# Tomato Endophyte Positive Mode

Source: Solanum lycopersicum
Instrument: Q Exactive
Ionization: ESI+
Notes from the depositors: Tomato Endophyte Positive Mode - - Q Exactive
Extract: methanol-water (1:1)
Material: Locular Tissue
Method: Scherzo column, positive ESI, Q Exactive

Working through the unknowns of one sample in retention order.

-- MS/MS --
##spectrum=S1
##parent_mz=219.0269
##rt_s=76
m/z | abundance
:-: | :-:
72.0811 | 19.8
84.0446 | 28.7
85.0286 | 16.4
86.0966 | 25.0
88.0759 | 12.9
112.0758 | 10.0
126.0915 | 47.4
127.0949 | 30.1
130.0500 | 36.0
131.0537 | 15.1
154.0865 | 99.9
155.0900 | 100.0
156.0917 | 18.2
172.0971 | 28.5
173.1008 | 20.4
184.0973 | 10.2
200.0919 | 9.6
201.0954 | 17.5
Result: Low-mass fragments fit 130.0500 C5H8NO3+, 85.0286 C4H5O2+, 84.0446 C4H6NO+. Often a marker: 84.0446 (glutamate or glutamine fragment); isomers are possible. Formula: undetermined. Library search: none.

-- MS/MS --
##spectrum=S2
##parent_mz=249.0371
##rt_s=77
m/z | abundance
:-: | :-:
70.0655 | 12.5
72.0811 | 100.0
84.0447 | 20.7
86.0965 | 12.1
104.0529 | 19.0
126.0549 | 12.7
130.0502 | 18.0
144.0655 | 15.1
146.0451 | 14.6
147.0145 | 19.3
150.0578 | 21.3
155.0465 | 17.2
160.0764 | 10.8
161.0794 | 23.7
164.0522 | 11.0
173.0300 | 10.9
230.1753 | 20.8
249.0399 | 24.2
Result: Low-mass fragments fit 146.0451 C5H8NO4+, 144.0655 C6H10NO3+, 130.0502 C5H8NO3+, 84.0447 C4H6NO+, 72.0811 C4H10N+, 70.0655 C4H8N+. Often a marker: 84.0447 (glutamate or glutamine fragment); isomers are possible. Formula: undetermined. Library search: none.

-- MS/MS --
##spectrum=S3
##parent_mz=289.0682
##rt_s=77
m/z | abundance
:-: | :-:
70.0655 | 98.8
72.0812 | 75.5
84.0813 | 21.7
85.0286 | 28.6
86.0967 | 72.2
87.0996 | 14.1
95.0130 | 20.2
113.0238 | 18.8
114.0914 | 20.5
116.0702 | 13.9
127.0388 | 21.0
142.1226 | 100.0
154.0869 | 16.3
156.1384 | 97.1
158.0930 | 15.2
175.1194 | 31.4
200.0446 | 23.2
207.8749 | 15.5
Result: Low-mass fragments fit 116.0702 C5H10NO2+, 114.0914 C6H12NO+, 113.0238 C5H5O3+, 95.0130 C5H3O2+, 86.0967 C5H12N+, 85.0286 C4H5O2+, 84.0813 C5H10N+, 72.0812 C4H10N+, 70.0655 C4H8N+. Often a marker: 86.0967 (leucine or isoleucine immonium), 84.0813 (lysine or pipecolate immonium), 70.0655 (proline immonium); isomers are possible. Formula: undetermined. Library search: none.
